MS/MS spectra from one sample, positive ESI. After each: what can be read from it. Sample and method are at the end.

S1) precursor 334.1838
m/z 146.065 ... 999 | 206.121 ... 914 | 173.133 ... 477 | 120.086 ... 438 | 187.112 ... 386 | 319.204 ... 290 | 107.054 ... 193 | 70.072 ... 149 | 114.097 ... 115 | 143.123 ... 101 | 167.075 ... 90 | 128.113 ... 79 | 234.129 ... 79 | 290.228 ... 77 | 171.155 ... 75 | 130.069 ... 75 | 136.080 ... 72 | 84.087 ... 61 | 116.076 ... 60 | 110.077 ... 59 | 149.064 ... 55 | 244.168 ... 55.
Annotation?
Tentative formulas, best first: C19H28NO2S+ 0.27. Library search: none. tR 3.0 min.

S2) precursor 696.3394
m/z 228.138 ... 999 | 200.144 ... 765 [C14H18N+] | 347.197 ... 613 | 204.090 ... 399 [C9H10N5O+] | 126.059 ... 372 | 550.274 ... 302 | 186.081 ... 173 | 431.220 ... 159 [C18H31N4O8+] | 138.060 ... 139 | 229.142 ... 125 | 403.220 ... 120 | 348.196 ... 107 | 168.068 ... 101 | 329.184 ... 99 | 330.167 ... 96 | 313.143 ... 94 | 243.139 ... 82 [C16H19O2+] | 288.159 ... 77 | 551.281 ... 67 | 233.155 ... 66 [C15H21O2+] | 201.146 ... 65 | 290.141 ... 60.
What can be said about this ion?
C28H50N5O15+; most likely C28H49N5O15 as [M+H]+. No structure assigned. Estimated probability 0.79. tR 2.5 min.
Chance of each structure for C28H49N5O15 [M+H]+: CC(=O)NC1C(NC(=O)CC(N)C(=O)NC(CC(C)C)C(=O)NC(C(=O)O)C(C)OC2OC(C)C(O)C(O)C2O)OC(CO)C(O)C1O (in silico) (12%); none of these (88%)

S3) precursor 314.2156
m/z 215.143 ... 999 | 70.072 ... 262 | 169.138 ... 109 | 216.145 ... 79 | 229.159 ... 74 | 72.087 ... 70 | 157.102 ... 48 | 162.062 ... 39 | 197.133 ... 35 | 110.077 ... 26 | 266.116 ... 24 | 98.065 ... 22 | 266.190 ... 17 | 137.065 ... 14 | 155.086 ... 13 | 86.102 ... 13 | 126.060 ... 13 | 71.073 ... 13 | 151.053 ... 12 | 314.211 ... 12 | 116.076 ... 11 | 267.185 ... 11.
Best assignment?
Tentative formulas, best first: C20H28NO2+ 0.19. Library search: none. tR 2.8 min.

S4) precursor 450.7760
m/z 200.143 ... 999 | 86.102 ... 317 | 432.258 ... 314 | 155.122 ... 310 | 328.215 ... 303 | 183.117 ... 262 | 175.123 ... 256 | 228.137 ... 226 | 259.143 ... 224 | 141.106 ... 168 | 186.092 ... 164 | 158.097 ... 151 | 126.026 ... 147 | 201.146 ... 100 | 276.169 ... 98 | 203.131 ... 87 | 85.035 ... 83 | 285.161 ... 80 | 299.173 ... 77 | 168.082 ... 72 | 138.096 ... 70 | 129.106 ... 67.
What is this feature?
No formula scored well. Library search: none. tR 3.4 min.

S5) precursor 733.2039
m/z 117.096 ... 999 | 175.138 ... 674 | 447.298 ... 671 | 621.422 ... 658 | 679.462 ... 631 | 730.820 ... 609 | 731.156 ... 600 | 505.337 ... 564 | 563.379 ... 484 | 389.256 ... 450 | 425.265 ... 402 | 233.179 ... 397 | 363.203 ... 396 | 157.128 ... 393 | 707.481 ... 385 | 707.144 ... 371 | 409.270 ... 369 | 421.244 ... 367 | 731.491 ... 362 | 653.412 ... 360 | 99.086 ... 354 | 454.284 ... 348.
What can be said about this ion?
No formula scored well. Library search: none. tR 10.4 min.

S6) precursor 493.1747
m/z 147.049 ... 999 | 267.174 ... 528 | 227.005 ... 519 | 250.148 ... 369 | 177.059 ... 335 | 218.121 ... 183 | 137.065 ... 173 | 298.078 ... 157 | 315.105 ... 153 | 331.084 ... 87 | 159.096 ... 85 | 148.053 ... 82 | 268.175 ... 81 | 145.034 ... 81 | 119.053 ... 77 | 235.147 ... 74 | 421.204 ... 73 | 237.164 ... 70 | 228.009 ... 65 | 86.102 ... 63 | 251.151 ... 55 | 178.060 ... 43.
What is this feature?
Best ion formula, uncertain: C24H29O11+. tR 3.8 min.

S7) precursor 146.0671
m/z 128.054 ... 999 [C6H10NS+ (H2O lost)] | 146.065 ... 375 [precursor] | 129.050 ... 310 | 91.059 ... 170 [C4H11S+ (C2HNO lost)] | 105.050 ... 114 | 117.063 ... 114 | 130.051 ... 65 | 101.044 ... 51 [C5H9S+ (CH3NO lost)] | 118.069 ... 46 [C5H12NS+ (CO lost)] | 95.055 ... 45 | 77.045 ... 25 | 119.055 ... 24 | 103.059 ... 22 | 75.029 ... 19 | 102.038 ... 16 | 106.055 ... 15.
Which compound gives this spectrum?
C6H12NOS+; most likely C6H11NOS as [M+H]+. No structure assigned. Estimated probability 0.88. tR 3.9 min.

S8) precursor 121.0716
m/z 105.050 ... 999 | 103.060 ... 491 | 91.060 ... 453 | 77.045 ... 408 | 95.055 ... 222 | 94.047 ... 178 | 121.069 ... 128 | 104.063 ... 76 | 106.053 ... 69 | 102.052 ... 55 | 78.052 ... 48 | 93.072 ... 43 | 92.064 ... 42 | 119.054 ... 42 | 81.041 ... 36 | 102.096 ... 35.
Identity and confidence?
Best ion formula, uncertain: C5H13OS+. Some main peaks are unassigned, so the spectrum may be mixed. tR 0.6 min.

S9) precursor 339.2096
m/z 167.074 ... 999 | 177.058 ... 851 | 178.054 ... 644 | 110.076 ... 460 | 280.157 ... 362 | 279.138 ... 361 [C19H19O2+ (C2H8N2 lost)] | 130.070 ... 337 | 162.061 ... 317 | 339.206 ... 286 [precursor] | 145.033 ... 281 | 136.080 ... 234 | 209.084 ... 225 | 207.126 ... 169 | 234.128 ... 161 [C17H16N+ (C4H11NO2 lost)] | 206.121 ... 153 | 114.107 ... 150 | 107.054 ... 146 | 320.206 ... 123 | 303.150 ... 117 | 168.077 ... 111 | 146.065 ... 107 | 86.103 ... 99.
Annotation?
Best ion formula, uncertain: C21H27N2O2+. Estimated probability 0.66. tR 3.0 min.
Chance of each structure for C21H26N2O2 [M+H]+: Vincadifformine, CCC12CCCN3CCC4(C(=C(C(=O)OC)C1)Nc1ccccc14)C32 (35%); none of these (65%)

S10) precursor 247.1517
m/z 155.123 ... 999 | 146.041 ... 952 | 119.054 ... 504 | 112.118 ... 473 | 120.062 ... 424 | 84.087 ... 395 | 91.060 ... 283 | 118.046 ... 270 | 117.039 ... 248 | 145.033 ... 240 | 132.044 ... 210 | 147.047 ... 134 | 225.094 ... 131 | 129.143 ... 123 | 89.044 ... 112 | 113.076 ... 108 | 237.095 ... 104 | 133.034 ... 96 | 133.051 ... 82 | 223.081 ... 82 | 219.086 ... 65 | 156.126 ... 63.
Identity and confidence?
Best ion formula, uncertain: C19H19+. May be an in-source fragment. Some main peaks are unassigned, so the spectrum may be mixed. tR 3.5 min.

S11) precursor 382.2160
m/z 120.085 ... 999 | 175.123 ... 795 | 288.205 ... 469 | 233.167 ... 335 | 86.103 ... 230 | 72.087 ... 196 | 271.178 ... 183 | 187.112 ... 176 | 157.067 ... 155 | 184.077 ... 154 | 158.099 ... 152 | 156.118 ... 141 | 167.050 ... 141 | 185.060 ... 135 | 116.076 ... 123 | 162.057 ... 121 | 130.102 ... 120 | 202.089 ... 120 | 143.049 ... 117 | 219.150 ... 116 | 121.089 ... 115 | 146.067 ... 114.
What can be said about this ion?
No formula scored well. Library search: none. tR 3.4 min.

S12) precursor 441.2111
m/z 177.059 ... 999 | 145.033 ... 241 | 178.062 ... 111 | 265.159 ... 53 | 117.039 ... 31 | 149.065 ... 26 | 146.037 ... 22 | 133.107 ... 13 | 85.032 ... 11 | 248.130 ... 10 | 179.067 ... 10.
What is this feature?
Tentative formulas, best first: C26H33O4S+ 0.44. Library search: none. tR 4.5 min.

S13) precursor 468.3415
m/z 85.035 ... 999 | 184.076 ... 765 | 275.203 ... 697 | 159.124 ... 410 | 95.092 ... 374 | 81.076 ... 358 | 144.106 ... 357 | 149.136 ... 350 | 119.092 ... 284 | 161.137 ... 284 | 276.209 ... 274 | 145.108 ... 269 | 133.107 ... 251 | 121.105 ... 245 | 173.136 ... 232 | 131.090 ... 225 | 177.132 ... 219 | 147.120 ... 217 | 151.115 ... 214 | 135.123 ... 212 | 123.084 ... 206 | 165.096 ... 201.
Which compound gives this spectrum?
Fragments with one fitting formula: 159.124 C6H15N4O+, 145.108 C5H13N4O+. No formula scored well. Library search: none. tR 6.0 min.

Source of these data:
Source: Mus musculus
Acquired on: impact
Preparation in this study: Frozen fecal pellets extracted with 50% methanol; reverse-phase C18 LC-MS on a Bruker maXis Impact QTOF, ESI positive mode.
This injection: method: LC-MS C18 positive ESI, maXis Impact; time: day 21 post-infection; material: feces; extract: 50% methanol; infection phase: post; treatment: Trypanosoma cruzi infection (CL+Luc); latitude and longitude as deposited: 32.84 N, 117.26 W; health: Chagas disease (infected)
